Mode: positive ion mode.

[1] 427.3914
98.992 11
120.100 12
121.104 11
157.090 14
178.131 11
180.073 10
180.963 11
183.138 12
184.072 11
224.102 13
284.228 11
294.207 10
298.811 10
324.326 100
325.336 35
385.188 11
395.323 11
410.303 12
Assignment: C25H51N2O3+; most likely C25H50N2O3 as [M+H]+. No structure assigned. This scan alone may not settle the call. Confidence 0.88. It comes off at 452 s.
Fragment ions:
- 183.138 C11H19O2+
- 324.326 C21H42NO+
Chance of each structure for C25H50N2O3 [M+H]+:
- carboxymethyl-dimethyl-[3-(octadecanoylamino)propyl]azanium, CCCCCCCCCCCCCCCCCC(=O)NCCC[N+](C)(C)CC(=O)[O-] (34%)
- CC(C)CCCCCCCCCCCCCCC(=O)NCCC[N+](C)(C)CC(=O)[O-] (4%)
- not listed (62%)

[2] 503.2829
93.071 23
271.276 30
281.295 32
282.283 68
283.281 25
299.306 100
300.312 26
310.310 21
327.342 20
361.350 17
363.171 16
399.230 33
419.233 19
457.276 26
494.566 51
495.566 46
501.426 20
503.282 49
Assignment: Mass differences fit CH2O2 to 457.276. Small ions: 93.071 C7H9+. It comes off at 628 s.

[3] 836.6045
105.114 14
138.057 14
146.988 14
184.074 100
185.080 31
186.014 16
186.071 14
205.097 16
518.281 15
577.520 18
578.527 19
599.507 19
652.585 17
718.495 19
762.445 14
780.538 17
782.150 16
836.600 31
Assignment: Mass differences fit C4H8 to 780.538. Small ions: 105.114 C3H13N4+. It comes off at 514 s.

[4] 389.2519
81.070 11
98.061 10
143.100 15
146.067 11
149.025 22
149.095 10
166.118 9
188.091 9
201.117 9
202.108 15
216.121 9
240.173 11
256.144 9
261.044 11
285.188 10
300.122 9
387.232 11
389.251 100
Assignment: Small ions: 98.061 C5H8NO+, 81.070 C6H9+. It comes off at 259 s.

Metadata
Source given for the study: Homo sapiens
Instrument: maXis
Study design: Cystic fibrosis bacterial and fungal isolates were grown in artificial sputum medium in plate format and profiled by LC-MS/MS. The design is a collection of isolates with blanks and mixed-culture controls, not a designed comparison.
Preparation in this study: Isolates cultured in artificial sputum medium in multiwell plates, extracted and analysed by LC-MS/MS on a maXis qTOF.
Medium: artificial sputum medium
Material: culture
Study: CF Strains ASM Media
Keywords: Cystic Fibrosis, isolates, pathogen
Accession: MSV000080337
